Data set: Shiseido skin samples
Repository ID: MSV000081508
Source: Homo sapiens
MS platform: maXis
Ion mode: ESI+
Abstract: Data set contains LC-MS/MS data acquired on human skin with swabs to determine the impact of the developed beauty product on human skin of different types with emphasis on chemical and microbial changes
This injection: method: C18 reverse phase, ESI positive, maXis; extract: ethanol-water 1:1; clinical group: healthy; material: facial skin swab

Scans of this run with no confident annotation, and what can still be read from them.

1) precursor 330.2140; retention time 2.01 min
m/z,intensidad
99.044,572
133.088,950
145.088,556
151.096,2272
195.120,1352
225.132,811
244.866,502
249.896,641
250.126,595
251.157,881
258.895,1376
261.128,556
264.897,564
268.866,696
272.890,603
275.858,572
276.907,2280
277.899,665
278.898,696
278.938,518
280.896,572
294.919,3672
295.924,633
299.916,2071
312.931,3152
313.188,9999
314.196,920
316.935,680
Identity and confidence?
Ion formula probably C13H32NO8+. Another ion of the same compound would help confirm this. Much of the strong signal is not assigned to this ion.

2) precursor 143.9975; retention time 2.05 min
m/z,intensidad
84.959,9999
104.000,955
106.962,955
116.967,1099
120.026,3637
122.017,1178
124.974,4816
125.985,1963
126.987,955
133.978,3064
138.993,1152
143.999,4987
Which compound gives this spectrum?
Reads as inorganic or metal-containing ion.

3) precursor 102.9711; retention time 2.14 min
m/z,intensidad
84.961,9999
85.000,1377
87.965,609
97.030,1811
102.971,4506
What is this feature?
Reads as inorganic or metal-containing ion. A better scan would help confirm this.

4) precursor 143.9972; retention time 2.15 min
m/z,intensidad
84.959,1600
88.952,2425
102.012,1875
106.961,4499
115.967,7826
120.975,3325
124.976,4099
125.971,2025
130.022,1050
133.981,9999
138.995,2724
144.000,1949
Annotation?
Reads as inorganic or metal-containing ion.

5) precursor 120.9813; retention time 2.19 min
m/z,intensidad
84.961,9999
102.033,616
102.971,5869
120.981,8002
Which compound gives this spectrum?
Reads as inorganic or metal-containing ion. A better scan would help confirm this.

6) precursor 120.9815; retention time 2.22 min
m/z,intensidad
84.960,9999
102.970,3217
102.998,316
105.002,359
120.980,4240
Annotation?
Reads as inorganic or metal-containing ion. A better scan would help confirm this.

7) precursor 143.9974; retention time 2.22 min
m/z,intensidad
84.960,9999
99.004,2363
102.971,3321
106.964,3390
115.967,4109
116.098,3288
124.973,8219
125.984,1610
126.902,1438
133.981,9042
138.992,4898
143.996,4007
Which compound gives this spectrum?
Reads as inorganic or metal-containing ion. A better scan would help confirm this.

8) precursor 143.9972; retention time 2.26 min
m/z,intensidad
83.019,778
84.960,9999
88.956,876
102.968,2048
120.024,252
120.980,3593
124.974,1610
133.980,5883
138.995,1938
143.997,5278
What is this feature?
Reads as inorganic or metal-containing ion.

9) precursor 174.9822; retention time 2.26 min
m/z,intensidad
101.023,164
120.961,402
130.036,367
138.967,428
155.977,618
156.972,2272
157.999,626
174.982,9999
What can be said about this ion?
Reads as inorganic or metal-containing ion. A better scan would help confirm this.

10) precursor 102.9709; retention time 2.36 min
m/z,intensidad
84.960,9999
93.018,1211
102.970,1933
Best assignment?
Reads as inorganic or metal-containing ion. A better scan would help confirm this.

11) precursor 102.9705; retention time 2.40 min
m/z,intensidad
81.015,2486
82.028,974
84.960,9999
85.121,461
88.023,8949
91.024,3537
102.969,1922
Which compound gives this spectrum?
Reads as inorganic or metal-containing ion. A better scan would help confirm this.

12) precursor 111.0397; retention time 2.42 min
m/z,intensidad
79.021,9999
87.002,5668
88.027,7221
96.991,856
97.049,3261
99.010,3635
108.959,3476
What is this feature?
Not annotated.

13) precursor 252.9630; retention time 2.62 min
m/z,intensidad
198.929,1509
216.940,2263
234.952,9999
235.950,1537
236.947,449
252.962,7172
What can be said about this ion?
Reads as inorganic or metal-containing ion.

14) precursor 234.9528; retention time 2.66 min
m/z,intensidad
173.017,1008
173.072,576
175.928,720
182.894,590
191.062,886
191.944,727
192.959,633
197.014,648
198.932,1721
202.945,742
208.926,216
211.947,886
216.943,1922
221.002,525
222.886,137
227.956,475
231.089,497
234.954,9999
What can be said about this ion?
Precursor loses H2O to 216.943, 2 H2O to 198.932.

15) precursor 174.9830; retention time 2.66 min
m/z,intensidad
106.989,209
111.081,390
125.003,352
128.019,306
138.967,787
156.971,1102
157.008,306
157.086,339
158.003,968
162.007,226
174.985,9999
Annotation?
Reads as inorganic or metal-containing ion. A better scan would help confirm this.
